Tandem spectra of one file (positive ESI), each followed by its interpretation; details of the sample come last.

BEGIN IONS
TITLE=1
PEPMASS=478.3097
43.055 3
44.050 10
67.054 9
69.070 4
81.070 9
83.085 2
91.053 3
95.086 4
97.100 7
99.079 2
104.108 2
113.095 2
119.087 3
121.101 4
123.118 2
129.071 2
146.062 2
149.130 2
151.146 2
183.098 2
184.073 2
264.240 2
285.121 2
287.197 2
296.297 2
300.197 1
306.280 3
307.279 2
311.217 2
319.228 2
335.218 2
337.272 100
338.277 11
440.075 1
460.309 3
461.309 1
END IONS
Small ions: 97.100 C7H13+, 81.070 C6H9+, 67.054 C5H7+, 44.050 C2H6N+. Formula: undetermined. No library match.

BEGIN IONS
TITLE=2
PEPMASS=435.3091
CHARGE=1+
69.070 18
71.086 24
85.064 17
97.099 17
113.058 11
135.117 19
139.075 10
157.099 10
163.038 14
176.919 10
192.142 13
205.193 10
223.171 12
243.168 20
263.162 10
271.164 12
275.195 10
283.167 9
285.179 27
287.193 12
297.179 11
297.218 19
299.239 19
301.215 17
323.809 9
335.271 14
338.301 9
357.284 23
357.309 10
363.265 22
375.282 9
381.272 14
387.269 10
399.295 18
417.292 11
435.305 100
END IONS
Small ions: 135.117 C10H15+, 71.086 C5H11+, 69.070 C5H9+. Formula: undetermined. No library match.

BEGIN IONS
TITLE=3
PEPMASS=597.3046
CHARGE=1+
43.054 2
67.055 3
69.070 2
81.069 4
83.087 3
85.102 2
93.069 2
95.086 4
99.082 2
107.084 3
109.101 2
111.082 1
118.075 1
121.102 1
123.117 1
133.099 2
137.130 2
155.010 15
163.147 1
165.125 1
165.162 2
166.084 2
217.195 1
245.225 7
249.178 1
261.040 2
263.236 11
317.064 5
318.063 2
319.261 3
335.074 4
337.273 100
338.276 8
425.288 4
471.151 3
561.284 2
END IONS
Tentatively the lipid LPI 18:2 (C27H49O12P, [M+H]+).
Peaks:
95.086: C7H11+
155.010: C3H8O5P+
245.225: C18H29+
263.236: C18H31O+
337.273: C21H37O3+
425.288: C24H41O6+

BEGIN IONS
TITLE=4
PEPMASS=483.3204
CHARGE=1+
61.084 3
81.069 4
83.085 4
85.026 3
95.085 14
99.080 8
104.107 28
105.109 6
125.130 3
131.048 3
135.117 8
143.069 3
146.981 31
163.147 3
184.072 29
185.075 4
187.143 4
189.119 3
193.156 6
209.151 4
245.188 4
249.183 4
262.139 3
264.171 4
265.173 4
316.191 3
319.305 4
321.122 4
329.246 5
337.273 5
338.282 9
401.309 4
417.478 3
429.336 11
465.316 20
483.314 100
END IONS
Small ions: 163.147 C12H19+, 135.117 C10H15+, 104.107 C5H14NO+, 99.080 C6H11O+, 95.085 C7H11+, 83.085 C6H11+, 81.069 C6H9+. Formula: undetermined. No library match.

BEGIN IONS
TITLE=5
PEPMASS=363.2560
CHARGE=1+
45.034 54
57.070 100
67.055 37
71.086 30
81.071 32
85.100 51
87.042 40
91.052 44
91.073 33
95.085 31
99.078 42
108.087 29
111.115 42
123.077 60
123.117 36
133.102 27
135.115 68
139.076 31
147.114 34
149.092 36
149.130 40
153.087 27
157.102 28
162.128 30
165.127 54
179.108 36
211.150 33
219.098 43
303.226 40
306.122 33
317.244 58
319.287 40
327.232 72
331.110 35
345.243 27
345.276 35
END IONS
Small ions: 162.128 C11H16N+, 149.092 C5H13N2O3+, 133.102 C10H13+, 123.117 C9H15+, 95.085 C7H11+, 85.100 C6H13+, 71.086 C5H11+, 67.055 C5H7+, 57.070 C4H9+, 45.034 C2H5O+. Formula: undetermined. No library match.

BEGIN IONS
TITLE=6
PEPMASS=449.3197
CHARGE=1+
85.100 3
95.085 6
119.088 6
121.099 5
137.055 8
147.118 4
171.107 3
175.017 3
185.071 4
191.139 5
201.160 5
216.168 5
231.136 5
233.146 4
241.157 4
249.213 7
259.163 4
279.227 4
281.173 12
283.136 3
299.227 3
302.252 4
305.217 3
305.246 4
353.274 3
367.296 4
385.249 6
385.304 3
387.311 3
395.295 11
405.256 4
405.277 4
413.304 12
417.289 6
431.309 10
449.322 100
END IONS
Precursor loses H2O to 431.309, CH2O2 + H2O to 385.304. Small ions: 95.085 C7H11+. Formula: undetermined. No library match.

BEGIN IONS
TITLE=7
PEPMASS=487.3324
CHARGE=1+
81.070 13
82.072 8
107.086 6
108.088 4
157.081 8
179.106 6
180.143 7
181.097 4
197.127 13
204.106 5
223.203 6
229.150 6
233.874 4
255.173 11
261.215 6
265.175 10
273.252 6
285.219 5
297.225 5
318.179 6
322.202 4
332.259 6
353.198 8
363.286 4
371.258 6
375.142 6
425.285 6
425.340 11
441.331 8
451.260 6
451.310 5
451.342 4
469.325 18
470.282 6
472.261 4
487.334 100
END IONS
Small ions: 107.086 C8H11+, 81.070 C6H9+. Formula: undetermined. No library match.

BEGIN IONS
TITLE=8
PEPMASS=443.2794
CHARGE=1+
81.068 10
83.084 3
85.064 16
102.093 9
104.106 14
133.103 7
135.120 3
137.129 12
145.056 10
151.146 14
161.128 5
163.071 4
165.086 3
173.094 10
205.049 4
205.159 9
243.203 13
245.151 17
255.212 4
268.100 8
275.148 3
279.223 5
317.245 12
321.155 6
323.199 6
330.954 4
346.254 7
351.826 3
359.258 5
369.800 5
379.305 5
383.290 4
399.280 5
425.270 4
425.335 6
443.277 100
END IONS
Precursor loses H2O to 425.270. Small ions: 104.106 C5H14NO+. Formula: undetermined. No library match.

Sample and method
Source: Homo sapiens
Mass spectrometer: 6545 Q-TOF LC/MS
Title: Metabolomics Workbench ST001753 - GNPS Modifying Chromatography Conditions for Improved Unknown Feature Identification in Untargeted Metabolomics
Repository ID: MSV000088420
